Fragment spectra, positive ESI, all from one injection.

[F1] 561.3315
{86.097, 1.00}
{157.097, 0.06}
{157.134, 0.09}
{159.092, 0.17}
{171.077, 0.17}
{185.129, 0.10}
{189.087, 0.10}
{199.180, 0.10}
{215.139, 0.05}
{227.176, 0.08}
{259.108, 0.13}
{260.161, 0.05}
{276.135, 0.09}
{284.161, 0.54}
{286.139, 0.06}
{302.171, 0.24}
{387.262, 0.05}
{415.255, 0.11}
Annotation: Fragments with one fitting formula: 171.077 C7H11N2O3+, 159.092 C10H11N2+, 157.134 C8H17N2O+, 157.097 C7H13N2O2+, 86.097 C5H12N+. tR 215 s.

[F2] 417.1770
{86.097, 0.83} C5H12N+
{125.071, 0.16} C6H9N2O+
{159.092, 0.45} C10H11N2+
{159.112, 0.20} C7H15N2O2+
{167.081, 0.15} C8H11N2O2+
{185.092, 1.00} C8H13N2O3+
{187.108, 0.17} C8H15N2O3+
{188.071, 0.60} C11H10NO2+
{189.123, 0.17} C8H17N2O3+
{196.060, 0.21} C9H10NO4+
{201.124, 0.32} C9H17N2O3+
{205.097, 0.31} C11H13N2O2+
{213.087, 0.50} C9H13N2O4+
{229.118, 0.15} C10H17N2O4+
{302.150, 0.61} C16H20N3O3+
{304.133, 0.32}
{382.140, 0.14} C20H20N3O5+
{417.174, 0.25} C20H25N4O6+ precursor
Annotation: Tentative composition C20H25N4O6+. The call may need more than this one scan. tR 215 s.
Possible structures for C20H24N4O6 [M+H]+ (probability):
  O=C(O)CC(NC(=O)C(Cc1c[nH]c2ccccc12)NC(=O)C1CCCN1)C(=O)O (0.30)
  none of these (0.70)

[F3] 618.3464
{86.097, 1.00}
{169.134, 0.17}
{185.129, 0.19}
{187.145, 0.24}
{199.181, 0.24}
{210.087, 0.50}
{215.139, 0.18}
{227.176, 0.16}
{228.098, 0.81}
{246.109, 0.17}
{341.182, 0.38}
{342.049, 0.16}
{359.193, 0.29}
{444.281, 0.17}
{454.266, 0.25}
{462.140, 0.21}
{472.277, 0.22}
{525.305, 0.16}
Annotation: Fragments with one fitting formula: 169.134 C9H17N2O+, 86.097 C5H12N+. tR 216 s.

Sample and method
Source: Escherichia coli
MS platform: Q Exactive
Preparation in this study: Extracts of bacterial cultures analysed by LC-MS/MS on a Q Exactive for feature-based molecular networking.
Strain: Nissle
Study: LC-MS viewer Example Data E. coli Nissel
Tags: LC-MS viewer, Feature-based Molecular Networking, Metabolomics, Test Data, KO Mutant, E. coli Nissel
MassIVE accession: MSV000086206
